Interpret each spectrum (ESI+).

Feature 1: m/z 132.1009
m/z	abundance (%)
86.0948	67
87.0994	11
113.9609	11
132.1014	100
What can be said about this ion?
Tentative composition C6H14NO2+. This scan alone may not settle the call. tR 6.0 min.

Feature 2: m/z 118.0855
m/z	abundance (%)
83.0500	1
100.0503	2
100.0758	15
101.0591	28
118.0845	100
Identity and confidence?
Tentative composition C5H12NO2+. This scan alone may not settle the call. Estimated probability 0.84. tR 0.3 min.
Peak formulas, by exact mass: 83.0500 = C5H7O+ (loss of H2O + NH3) | 100.0758 = C5H10NO+ (loss of H2O) | 101.0591 = C5H9O2+ (loss of NH3)

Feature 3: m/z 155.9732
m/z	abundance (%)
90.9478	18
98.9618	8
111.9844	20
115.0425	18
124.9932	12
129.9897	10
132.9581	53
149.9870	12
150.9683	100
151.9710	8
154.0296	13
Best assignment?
Likely inorganic or metal-containing ion. Estimated probability 0.80. tR 2.4 min.

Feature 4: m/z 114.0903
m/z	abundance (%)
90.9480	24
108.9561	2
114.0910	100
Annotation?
Composition C6H12NO+; not identified further. This scan alone may not settle the call. tR 1.9 min.

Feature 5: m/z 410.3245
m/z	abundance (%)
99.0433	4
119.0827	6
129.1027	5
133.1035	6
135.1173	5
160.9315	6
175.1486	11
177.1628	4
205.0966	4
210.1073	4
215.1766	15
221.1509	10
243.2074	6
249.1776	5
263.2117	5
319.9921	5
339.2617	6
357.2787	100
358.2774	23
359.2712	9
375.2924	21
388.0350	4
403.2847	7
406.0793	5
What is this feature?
Tentatively ChenoDeoxyCholic acid, CC(CCC(=O)O)C1CCC2C3C(O)CC4CC(O)CCC4(C)C3CCC12C or a related isomer (C24H40O4, [M+NH4]+). Class: Steroids and steroid derivatives. Estimated probability 0.56. tR 6.7 min.
Structure candidates for C24H40O4 [M+NH4]+, most likely first: ChenoDeoxyCholic acid, CC(CCC(=O)O)C1CCC2C3C(O)CC4CC(O)CCC4(C)C3CCC12C: 0.07 | Hyodeoxycholic acid, CC(CCC(=O)O)C1CCC2C3CC(O)C4CC(O)CCC4(C)C3CCC12C: 0.05 | CC(CC(O)C(=O)O)C1CCC2C3CCC4CC(O)CCC4(C)C3CCC12C: 0.04 | something else: 0.84
Peak formulas, by exact mass: 99.0433 = C5H7O2+ | 135.1173 = C10H15+ | 175.1486 = C13H19+ | 177.1628 = C13H21+ | 357.2787 = C24H37O2+ (loss of 2 H2O + NH3)

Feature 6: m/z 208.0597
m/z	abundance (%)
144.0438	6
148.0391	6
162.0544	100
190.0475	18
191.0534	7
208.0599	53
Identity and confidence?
C10H10NO4+; most likely C10H9NO4 as [M+H]+. No structure assigned. Class: Indoles and derivatives. This scan alone may not settle the call. Estimated probability 0.92. tR 2.1 min.
Structure candidates for C10H9NO4 [M+H]+, most likely first: 2-(7-hydroxy-2-oxo-1,3-dihydroindol-3-yl)acetic acid, O=C(O)CC1C(=O)Nc2c(O)cccc21: 0.12 | 2-(6-hydroxy-2-oxo-1,3-dihydroindol-3-yl)acetic acid, O=C(O)CC1C(=O)Nc2cc(O)ccc21: 0.04 | 2-(5-hydroxy-2-oxo-1,3-dihydroindol-3-yl)acetic acid, O=C(O)CC1C(=O)Nc2ccc(O)cc21 (in silico): 0.03 | something else: 0.81
Peak formulas, by exact mass: 144.0438 = C9H6NO+ (loss of CH2O2 + H2O) | 148.0391 = C8H6NO2+ (loss of C2H4O2) | 162.0544 = C9H8NO2+ (loss of CH2O2) | 208.0599 = precursor

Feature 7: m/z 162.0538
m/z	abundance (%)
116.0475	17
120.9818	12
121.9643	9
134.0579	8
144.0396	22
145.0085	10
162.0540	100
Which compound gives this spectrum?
Composition C9H8NO2+; not identified further. This scan alone may not settle the call. tR 2.0 min.

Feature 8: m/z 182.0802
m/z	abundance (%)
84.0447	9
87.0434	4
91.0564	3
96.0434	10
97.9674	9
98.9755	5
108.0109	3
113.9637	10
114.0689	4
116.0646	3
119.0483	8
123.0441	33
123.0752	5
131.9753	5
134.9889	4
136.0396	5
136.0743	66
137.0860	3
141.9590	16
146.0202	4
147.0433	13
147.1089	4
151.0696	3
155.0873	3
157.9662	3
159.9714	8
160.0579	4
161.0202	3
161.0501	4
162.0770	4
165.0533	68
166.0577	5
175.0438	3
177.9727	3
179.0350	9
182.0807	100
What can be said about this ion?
Losses from the precursor: NH3 to 165.0533, H2O + NH3 to 147.0433, CH2O2 to 136.0743. Candidate ion formulas, none certain: C9H12NO3+, score 0.89. The first would be C9H11NO3 as [M+H]+. Assuming C9H12NO3+: main product ions: 165.0533 C9H9O3+, 147.0433 C9H7O2+, 136.0743 C8H10NO+, 136.0396 C7H6NO2+, 123.0441 C7H7O2+, 119.0483 C8H7O+, 96.0434 C5H6NO+, 87.0434 C4H7O2+, 84.0447 C4H6NO+. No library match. tR 0.3 min.

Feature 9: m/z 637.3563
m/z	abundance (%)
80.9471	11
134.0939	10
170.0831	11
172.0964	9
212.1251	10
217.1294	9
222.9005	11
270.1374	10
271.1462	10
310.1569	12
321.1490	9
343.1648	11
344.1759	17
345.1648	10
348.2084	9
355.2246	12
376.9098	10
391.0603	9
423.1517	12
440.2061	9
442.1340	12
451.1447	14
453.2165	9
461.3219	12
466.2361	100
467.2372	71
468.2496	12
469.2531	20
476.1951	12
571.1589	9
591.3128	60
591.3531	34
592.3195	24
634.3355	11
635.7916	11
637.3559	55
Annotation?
Losses from the precursor: CH2O2 to 591.3531, C2H6O to 591.3128, C6H8O6 to 461.3219. No formula scored well. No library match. tR 4.1 min.

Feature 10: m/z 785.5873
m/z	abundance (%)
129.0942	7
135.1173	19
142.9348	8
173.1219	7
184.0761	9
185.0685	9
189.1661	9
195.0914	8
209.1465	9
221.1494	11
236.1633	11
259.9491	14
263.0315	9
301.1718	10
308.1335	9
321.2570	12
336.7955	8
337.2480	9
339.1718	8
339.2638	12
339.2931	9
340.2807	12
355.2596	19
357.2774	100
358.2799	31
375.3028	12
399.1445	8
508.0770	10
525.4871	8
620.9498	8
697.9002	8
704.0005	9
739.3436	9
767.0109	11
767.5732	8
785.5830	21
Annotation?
Tentative composition C48H81O8+. Estimated probability 0.57. tR 6.8 min.
Peak formulas, by exact mass: 135.1173 = C10H15+ | 321.2570 = C24H33+ | 339.1718 = C25H23O+ | 355.2596 = C24H35O2+ | 357.2774 = C24H37O2+ | 375.3028 = C28H39+ | 525.4871 = C33H65O4+ | 785.5830 = precursor

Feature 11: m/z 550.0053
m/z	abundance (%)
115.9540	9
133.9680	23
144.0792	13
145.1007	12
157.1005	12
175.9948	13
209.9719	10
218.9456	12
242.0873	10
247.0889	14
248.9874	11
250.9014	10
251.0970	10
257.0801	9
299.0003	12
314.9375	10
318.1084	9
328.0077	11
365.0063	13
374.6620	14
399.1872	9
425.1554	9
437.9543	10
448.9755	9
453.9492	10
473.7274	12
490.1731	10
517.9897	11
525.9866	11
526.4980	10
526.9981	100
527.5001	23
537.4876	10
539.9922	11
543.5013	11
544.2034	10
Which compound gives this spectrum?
By mass alone: 157.1005 C12H13+, 145.1007 C11H13+. No formula scored well. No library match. tR 2.7 min.

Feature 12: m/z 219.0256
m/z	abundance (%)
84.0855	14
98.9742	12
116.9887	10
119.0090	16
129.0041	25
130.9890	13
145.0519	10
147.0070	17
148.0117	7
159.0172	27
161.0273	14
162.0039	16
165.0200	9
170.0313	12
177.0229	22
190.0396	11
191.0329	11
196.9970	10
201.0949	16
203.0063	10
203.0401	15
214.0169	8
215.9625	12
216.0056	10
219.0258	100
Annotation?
Likely inorganic or metal-containing ion. This scan alone may not settle the call. Estimated probability 0.76. tR 0.3 min.

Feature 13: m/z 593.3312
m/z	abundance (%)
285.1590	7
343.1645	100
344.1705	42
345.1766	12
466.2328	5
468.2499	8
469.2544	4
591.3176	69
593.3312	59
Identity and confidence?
C33H45N4O6+; most likely C33H44N4O6 as [M+H]+. No structure assigned. Class: Tetrapyrroles and derivatives. Estimated probability 0.85. tR 4.0 min.
Structure candidates for C33H44N4O6 [M+H]+, most likely first: CCC1=C(C)C(=O)NC1CC1=NC(=Cc2[nH]c(CC3NC(=O)C(CC)C3C)c(C)c2CCC(=O)O)C(CCC(=O)O)=C1C (in silico): 0.12 | CCC=C(C)C(Cc1[nH]c(C=C2N=C(CC3NC(=O)C(C)=C3CC)C(C)=C2CCC(=O)O)c(CCC(=O)O)c1C)NC=O: 0.04 | something else: 0.84
Peak formulas, by exact mass: 285.1590 = C17H21N2O2+ | 343.1645 = C19H23N2O4+ | 593.3312 = precursor

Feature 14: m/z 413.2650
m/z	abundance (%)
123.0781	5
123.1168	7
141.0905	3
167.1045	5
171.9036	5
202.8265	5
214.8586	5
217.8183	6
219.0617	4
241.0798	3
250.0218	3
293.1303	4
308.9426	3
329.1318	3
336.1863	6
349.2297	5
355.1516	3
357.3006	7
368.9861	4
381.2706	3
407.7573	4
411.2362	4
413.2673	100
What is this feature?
Composition C24H38NaO4+; not identified further. This ion alone may not settle the call. tR 6.2 min.

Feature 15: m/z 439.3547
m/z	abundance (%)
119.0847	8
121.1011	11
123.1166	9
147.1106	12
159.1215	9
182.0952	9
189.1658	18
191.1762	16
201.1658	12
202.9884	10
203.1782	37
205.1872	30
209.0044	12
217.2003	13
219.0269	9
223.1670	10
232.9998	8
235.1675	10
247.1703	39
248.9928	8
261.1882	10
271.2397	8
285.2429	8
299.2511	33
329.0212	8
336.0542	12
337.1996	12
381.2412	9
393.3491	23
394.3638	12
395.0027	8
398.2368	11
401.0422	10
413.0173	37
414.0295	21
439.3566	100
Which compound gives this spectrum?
Tentative composition C30H47O2+. Some main peaks are unassigned, so the spectrum may be mixed. tR 6.8 min.

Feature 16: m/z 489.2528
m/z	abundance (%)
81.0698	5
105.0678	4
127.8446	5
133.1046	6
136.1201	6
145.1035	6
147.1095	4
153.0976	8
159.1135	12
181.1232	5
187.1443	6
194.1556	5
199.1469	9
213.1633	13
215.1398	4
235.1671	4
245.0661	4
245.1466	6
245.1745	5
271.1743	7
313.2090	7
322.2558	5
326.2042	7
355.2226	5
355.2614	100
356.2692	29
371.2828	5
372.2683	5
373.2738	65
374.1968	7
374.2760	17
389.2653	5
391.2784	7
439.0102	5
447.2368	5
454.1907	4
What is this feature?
C24H41O8S+; most likely C24H40O8S as [M+H]+. No structure assigned. Some main peaks are unassigned, so the spectrum may be mixed. tR 4.8 min.

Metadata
Instrument: maXis
Sample metadata: run type: pooled QC
Project: CalTech murine model autism study
